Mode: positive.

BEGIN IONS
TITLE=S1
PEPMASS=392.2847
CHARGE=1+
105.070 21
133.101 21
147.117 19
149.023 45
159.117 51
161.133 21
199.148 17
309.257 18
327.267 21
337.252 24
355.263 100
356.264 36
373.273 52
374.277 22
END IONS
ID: The ion is C24H39O4+. What was isolated is the M+1 isotope of that ion. Retention 4.6 min.

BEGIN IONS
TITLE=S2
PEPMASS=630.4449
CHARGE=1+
57.034 3
59.050 89 C3H7O+
60.053 2
103.075 14 C5H11O2+
115.075 2
117.091 12 C6H13O2+
131.070 100 C6H11O3+
132.074 5
140.068 2
162.055 3
175.133 5 C9H19O3+
189.112 5 C9H17O4+
447.347 4
END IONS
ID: Likely formula C30H60O12 ([M+NH4]+, ion C30H64NO12+). A better scan would help confirm this. Retention 4.6 min.
Candidates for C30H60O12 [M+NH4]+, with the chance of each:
CC(O)COC(C)COC(C)COC(C)COC(C)COC(C)COC(C)COC(C)COC(C)COC(C)C(=O)O (in silico), p=9%
CC(O)COC(C)COC(C)COC(C)COC(C)COC(C)COC(C)COC(C)COC(C)COCCC(=O)O, p=4%
something else, p=87%

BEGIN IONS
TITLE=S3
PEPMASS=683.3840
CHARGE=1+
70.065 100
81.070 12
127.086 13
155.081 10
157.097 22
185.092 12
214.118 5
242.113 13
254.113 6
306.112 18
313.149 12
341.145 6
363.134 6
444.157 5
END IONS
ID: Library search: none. No confident formula. Fragments with one fitting formula: 81.070 C6H9+, 70.065 C4H8N+. Commonly read as 70.065 (proline immonium), though other structures fit. Retention 4.8 min.

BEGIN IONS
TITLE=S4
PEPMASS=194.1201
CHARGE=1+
58.066 9 C3H8N+
81.070 2
89.060 2
95.049 59 C6H7O+ (loss of C5H9NO)
121.028 4
123.080 11 C8H11O+ (loss of C3H5NO)
135.044 24 C8H7O2+ (loss of C3H9N)
136.047 2
139.039 3
145.028 3
149.060 20 C9H9O2+ (loss of C2H7N)
167.070 100
177.055 5
194.117 46 C11H16NO2+ (precursor)
END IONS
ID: The ion is C11H16NO2+. Retention 4.9 min.

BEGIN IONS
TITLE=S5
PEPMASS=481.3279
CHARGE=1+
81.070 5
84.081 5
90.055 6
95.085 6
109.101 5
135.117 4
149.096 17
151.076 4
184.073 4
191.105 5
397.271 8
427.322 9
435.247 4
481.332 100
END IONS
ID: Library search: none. No confident formula. Fragments with one fitting formula: 135.117 C10H15+, 109.101 C8H13+, 95.085 C7H11+, 90.055 C3H8NO2+, 84.081 C5H10N+, 81.070 C6H9+. Commonly read as 84.081 (lysine or pipecolate immonium), though other structures fit. Retention 5.0 min.

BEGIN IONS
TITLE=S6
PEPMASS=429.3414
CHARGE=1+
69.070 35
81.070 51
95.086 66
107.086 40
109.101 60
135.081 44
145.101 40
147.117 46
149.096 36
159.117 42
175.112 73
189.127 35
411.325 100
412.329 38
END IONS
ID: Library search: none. No confident formula. Fragments with one fitting formula: 159.117 C12H15+, 147.117 C11H15+, 145.101 C11H13+, 109.101 C8H13+, 107.086 C8H11+, 95.086 C7H11+, 81.070 C6H9+, 69.070 C5H9+. Retention 5.1 min.

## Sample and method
Sample origin: Mus musculus
Instrument: Q Exactive
Material: feces
Method: C18 UHPLC, Q Exactive, positive mode
Strain: C57BL/6N
Data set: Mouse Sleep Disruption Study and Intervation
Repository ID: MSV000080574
